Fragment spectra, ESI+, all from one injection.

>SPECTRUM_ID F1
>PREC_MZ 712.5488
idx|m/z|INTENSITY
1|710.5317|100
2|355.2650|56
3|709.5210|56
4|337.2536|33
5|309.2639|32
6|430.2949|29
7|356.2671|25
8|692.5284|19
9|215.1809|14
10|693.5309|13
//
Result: Ion formula probably C44H74NO6+. This scan alone may not settle the call. Eluted at 10.0 min.

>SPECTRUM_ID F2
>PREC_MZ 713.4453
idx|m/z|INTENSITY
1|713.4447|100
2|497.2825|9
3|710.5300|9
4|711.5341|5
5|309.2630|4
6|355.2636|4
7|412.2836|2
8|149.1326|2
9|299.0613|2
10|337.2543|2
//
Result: Ion formula probably C36H66NaO12+. This ion alone may not settle the call. Eluted at 10.1 min.

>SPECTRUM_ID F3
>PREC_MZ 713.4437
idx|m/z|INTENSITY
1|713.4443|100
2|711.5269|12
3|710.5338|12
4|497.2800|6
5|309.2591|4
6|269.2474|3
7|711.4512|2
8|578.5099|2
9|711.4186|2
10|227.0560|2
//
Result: Ion formula probably C36H66NaO12+. This ion alone may not settle the call. Eluted at 10.1 min.

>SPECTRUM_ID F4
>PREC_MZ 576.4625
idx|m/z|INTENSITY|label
1|576.4617|100|precursor
2|334.2360|7|C18H33NNaO3+
3|574.4800|3|
4|573.4476|3|
5|277.2153|2|C16H30NaO2+
6|335.2408|1|
7|133.0859|1|
8|519.4344|1|
9|348.2470|1|
10|352.2473|1|C18H35NNaO4+
//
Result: Likely NAGly 15:0/16:0, CCCCCCCCCCCCCCC(=O)OC(CCCCCCCC)CCCCCCC(=O)NCC(=O)O or a close isomer (C33H63NO5, [M+Na]+). This scan alone may not settle the call. Eluted at 10.1 min.
Candidates for C33H63NO5 [M+Na]+, with the chance of each: 41% NAGly 15:0/16:0, CCCCCCCCCCCCCCC(=O)OC(CCCCCCCC)CCCCCCC(=O)NCC(=O)O; 14% Topostin B-553, CCCCCCCCCCCCCC(CC(=O)NCC(=O)O)OC(=O)CCCCCCCCCCCC(C)C; 9% CC(C)CCCCCCCCCCCC(=O)OC(CCCCCCCCCCC(C)C)CC(=O)NCC(=O)O; 3% CC(C)CCCCCCCCCCCC(CC(=O)NCC(=O)O)OC(=O)CCCCCCCCCCC(C)C; 33% none of these

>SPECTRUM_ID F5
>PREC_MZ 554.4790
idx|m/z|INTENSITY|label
1|312.2538|100|C18H34NO3+
2|264.2704|86|C18H34N+
3|237.2232|47|C16H29O+
4|551.6310|45|
5|135.1197|37|
6|219.2104|37|
7|76.0419|30|
8|538.5188|28|
9|330.2662|28|C18H36NO4+
10|121.1032|27|C9H13+
//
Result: [M+H]+ of C33H63NO5; a weak lead is CC(C)CCCCCCCCCCCC(=O)OC(CCCCCCCCCCC(C)C)CC(=O)NCC(=O)O or something close to it. Class: Carboxylic acids and derivatives. Eluted at 10.2 min.
Candidates for C33H63NO5 [M+H]+, with the chance of each: 15% CC(C)CCCCCCCCCCCC(=O)OC(CCCCCCCCCCC(C)C)CC(=O)NCC(=O)O; 10% Topostin B-553, CCCCCCCCCCCCCC(CC(=O)NCC(=O)O)OC(=O)CCCCCCCCCCCC(C)C; 75% none of these

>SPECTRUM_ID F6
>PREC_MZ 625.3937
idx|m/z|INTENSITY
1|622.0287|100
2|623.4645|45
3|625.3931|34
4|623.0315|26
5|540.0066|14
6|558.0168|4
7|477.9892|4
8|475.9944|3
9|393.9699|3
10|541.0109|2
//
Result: Ion formula probably C32H58NaO10+. This ion alone may not settle the call. Much of the strong signal is not assigned to this ion. Eluted at 10.3 min.

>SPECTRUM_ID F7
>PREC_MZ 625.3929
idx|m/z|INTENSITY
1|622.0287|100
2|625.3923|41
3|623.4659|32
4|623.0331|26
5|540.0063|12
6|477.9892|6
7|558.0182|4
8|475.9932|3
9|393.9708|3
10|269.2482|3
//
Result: Ion formula probably C32H58NaO10+. This ion alone may not settle the call. Much of the strong signal is not assigned to this ion. Eluted at 10.3 min.

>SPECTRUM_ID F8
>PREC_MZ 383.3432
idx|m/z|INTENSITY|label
1|383.3441|100|precursor
2|187.1246|59|C12H15N2+
3|368.3184|11|
4|381.3247|10|
5|188.1280|8|
6|199.1247|5|C13H15N2+
7|186.1161|5|
8|213.1396|4|C14H17N2+
9|211.1232|2|
10|369.3183|2|
//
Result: Ion formula probably C26H43N2+. Eluted at 10.3 min.

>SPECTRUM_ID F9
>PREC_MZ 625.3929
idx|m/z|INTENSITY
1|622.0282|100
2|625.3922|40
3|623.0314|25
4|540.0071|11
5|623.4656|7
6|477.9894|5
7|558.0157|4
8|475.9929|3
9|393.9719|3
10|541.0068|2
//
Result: Ion formula probably C32H58NaO10+. This ion alone may not settle the call. Much of the strong signal is not assigned to this ion. Eluted at 10.4 min.

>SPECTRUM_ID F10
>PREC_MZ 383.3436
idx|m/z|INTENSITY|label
1|383.3424|100|precursor
2|187.1237|56|C12H15N2+
3|368.3221|13|C25H40N2+•
4|188.1286|8|
5|369.3279|4|
6|186.1145|4|
7|381.3260|4|
8|200.1334|4|
9|199.1237|3|C13H15N2+
10|173.1078|3|C11H13N2+
//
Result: Ion formula probably C26H43N2+. Eluted at 10.4 min.

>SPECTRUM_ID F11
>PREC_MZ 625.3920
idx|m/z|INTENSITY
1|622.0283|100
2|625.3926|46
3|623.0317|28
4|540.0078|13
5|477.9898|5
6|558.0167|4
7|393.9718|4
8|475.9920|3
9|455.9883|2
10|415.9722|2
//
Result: The ion is C32H58NaO10+. This ion alone may not settle the call. Much of the strong signal is not assigned to this ion. Eluted at 10.4 min.

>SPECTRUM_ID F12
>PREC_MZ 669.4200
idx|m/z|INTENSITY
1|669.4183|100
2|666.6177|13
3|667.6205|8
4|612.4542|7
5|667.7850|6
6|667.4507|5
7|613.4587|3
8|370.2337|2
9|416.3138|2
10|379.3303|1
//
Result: The ion is C34H62NaO11+. This ion alone may not settle the call. Eluted at 10.4 min.

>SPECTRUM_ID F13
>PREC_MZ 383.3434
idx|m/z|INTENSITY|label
1|383.3428|100|precursor
2|187.1244|65|C12H15N2+
3|188.1271|10|
4|368.3215|7|C25H40N2+•
5|186.1170|5|
6|213.1398|4|C14H17N2+
7|200.1310|3|
8|173.1090|3|C11H13N2+
9|369.3221|2|
10|199.1234|2|
//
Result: Ion formula probably C26H43N2+. Eluted at 10.4 min.

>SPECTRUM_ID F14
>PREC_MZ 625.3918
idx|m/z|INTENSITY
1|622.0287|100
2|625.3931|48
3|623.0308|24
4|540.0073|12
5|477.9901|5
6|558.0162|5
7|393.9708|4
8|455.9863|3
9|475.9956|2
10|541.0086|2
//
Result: The ion is C32H58NaO10+. This ion alone may not settle the call. Much of the strong signal is not assigned to this ion. Eluted at 10.5 min.

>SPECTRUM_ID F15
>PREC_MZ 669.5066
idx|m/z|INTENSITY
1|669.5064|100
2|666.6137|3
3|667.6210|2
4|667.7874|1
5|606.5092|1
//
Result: Reads as inorganic or metal-containing ion. This scan alone may not settle the call. Eluted at 10.5 min.

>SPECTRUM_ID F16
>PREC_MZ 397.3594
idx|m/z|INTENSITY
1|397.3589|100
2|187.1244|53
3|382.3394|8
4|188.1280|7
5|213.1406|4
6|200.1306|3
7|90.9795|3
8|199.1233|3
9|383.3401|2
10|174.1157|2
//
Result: Formula candidates: C27H45N2+ (65% of fragment height). Top candidate: [M+H]+ of C27H44N2. Under C27H45N2+: main product ions: 213.1406 C14H17N2+, 199.1233 C13H15N2+, 187.1244 C12H15N2+. Eluted at 10.7 min.

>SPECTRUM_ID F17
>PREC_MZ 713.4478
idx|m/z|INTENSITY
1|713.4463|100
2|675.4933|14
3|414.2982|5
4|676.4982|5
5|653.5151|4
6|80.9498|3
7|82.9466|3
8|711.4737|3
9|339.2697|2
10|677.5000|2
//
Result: Ion formula probably C36H66NaO12+. This ion alone may not settle the call. Eluted at 10.8 min.

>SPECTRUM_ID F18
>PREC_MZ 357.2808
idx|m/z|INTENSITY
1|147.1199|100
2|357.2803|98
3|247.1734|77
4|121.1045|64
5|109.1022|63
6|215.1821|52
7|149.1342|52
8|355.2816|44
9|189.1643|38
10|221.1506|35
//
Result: The ion is C24H37O2+. Eluted at 10.8 min.

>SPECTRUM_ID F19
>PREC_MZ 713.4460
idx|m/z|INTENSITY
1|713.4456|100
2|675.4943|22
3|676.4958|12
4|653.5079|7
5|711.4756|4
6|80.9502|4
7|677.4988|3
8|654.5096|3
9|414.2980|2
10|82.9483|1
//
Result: Ion formula probably C36H66NaO12+. This ion alone may not settle the call. Eluted at 10.8 min.

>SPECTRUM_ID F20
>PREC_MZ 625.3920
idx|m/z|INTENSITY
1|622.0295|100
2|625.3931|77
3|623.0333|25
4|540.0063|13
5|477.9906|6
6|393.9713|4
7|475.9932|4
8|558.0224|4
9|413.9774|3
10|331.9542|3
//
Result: The ion is C32H58NaO10+. This ion alone may not settle the call. Much of the strong signal is not assigned to this ion. Eluted at 10.8 min.

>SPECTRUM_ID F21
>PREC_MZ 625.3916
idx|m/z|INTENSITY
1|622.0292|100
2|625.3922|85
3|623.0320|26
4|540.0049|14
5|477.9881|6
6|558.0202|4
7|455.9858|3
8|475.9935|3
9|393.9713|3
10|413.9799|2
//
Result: The ion is C32H58NaO10+. This ion alone may not settle the call. Much of the strong signal is not assigned to this ion. Eluted at 10.9 min.

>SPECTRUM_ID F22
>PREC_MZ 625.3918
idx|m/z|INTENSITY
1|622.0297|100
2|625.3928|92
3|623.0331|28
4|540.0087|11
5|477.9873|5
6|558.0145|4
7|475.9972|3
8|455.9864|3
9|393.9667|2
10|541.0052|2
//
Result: The ion is C32H58NaO10+. This ion alone may not settle the call. Much of the strong signal is not assigned to this ion. Eluted at 10.9 min.

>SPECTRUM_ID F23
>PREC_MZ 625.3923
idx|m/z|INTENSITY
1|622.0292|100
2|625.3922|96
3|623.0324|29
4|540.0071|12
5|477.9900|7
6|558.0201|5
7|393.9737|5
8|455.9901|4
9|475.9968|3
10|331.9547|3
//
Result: The ion is C32H58NaO10+. This ion alone may not settle the call. Much of the strong signal is not assigned to this ion. Eluted at 10.9 min.

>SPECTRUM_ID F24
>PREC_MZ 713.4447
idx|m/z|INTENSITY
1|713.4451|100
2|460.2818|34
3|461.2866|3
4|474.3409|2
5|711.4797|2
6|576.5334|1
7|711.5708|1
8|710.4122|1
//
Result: Ion formula probably C36H66NaO12+. This ion alone may not settle the call. Eluted at 11.0 min.

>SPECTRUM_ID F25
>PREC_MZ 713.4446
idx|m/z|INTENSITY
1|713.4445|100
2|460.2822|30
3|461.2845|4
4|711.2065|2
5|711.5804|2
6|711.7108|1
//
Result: Ion formula probably C36H66NaO12+. This ion alone may not settle the call. Eluted at 11.0 min.

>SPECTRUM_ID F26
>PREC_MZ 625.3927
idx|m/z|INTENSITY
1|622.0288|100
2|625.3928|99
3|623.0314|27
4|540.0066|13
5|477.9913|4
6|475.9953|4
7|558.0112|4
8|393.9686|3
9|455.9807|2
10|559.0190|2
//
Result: The ion is C32H58NaO10+. This ion alone may not settle the call. Much of the strong signal is not assigned to this ion. Eluted at 11.1 min.

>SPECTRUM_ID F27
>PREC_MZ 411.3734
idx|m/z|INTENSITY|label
1|411.3758|100|precursor
2|187.1244|30|C12H15N2+
3|188.1279|9|
4|396.3542|5|C27H44N2+•
5|213.1441|3|
6|135.1180|2|C10H15+
7|147.1176|2|C11H15+
8|174.1161|2|
9|121.1049|2|
//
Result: Ion formula probably C28H47N2+. This scan alone may not settle the call. Eluted at 11.1 min.

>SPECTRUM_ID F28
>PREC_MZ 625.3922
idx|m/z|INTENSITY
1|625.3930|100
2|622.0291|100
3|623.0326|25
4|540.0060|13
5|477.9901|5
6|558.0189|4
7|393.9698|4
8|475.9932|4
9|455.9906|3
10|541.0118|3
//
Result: The ion is C32H58NaO10+. This ion alone may not settle the call. Much of the strong signal is not assigned to this ion. Eluted at 11.1 min.

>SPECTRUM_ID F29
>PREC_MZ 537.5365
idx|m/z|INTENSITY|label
1|282.2808|100|C18H36NO+
2|283.2839|20|
3|299.3067|18|C18H39N2O+
4|281.2964|14|C18H37N2+
5|300.3094|5|
6|537.5336|3|precursor
7|284.2843|1|
//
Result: [M+H]+ of C34H68N2O2; a weak lead is N-[2-(hexadecanoylamino)ethyl]hexadecanamide, CCCCCCCCCCCCCCCC(=O)NCCNC(=O)CCCCCCCCCCCCCCC or something close to it. Class: Fatty Acyls. Eluted at 11.3 min.
Candidates for C34H68N2O2 [M+H]+, with the chance of each: 68% N-[2-(hexadecanoylamino)ethyl]hexadecanamide, CCCCCCCCCCCCCCCC(=O)NCCNC(=O)CCCCCCCCCCCCCCC; 32% none of these

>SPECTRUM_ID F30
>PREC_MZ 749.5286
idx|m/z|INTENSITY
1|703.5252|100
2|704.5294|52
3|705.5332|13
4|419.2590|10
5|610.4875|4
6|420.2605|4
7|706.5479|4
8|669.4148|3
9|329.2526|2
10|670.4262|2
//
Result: Formula candidates: C42H73N2O9+ (85% of fragment height); C49H69N2O4+ (85% of fragment height). Mass differences fit CH2O2 to 703.5252. Eluted at 11.5 min.

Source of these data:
Species: Homo sapiens
Instrument: maXis
Preparation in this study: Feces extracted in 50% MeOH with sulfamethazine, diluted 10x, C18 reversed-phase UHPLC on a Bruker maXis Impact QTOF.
Treatment: with buffer
Extract: 50% methanol
Clinical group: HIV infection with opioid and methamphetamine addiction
Method: C18 RP-UHPLC, Bruker maXis Impact
Material: feces
Study: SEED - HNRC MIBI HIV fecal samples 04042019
